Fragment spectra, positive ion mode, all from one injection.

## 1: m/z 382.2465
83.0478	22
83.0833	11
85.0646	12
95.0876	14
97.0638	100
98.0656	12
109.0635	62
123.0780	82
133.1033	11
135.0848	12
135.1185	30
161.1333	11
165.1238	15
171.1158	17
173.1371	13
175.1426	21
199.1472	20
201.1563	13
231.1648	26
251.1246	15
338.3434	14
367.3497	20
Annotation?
By mass alone: 171.1158 C13H15+. Retention 563 s.

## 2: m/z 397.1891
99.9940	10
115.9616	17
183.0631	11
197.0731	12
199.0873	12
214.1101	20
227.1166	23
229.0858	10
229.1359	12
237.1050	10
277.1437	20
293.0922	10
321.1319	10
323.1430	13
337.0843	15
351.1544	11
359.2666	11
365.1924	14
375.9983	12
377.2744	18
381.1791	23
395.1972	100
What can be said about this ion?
Best ion formula, uncertain: C24H26N2NaO2+. Retention 268 s.

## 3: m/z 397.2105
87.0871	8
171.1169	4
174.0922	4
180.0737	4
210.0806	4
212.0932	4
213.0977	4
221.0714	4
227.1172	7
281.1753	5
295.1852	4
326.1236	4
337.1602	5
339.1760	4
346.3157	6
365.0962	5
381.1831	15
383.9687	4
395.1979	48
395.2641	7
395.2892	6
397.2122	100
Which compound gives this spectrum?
By mass alone: 171.1169 C13H15+. Retention 270 s.

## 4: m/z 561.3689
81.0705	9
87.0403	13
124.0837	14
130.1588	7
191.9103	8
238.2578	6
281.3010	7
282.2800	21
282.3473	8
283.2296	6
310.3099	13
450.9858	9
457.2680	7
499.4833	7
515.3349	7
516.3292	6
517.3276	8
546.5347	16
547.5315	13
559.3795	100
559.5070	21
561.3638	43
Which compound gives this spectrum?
By mass alone: 130.1588 C8H20N+, 81.0705 C6H9+. Retention 583 s.

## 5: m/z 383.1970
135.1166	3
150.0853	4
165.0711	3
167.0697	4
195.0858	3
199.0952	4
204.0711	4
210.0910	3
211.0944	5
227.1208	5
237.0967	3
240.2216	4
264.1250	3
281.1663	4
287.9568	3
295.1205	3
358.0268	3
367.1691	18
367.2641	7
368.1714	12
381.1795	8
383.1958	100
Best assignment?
Ion C22H27N2O4+, likely [M+H]+ of C22H26N2O4; structure open. Retention 233 s.

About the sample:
Source: Homo sapiens
Acquired on: maXis impact HD
Study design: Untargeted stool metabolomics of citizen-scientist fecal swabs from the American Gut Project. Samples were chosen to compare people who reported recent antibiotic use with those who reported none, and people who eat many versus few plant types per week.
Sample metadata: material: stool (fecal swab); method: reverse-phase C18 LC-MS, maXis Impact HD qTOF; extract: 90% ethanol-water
Title: American Gut Phase 1 - Metabolomics
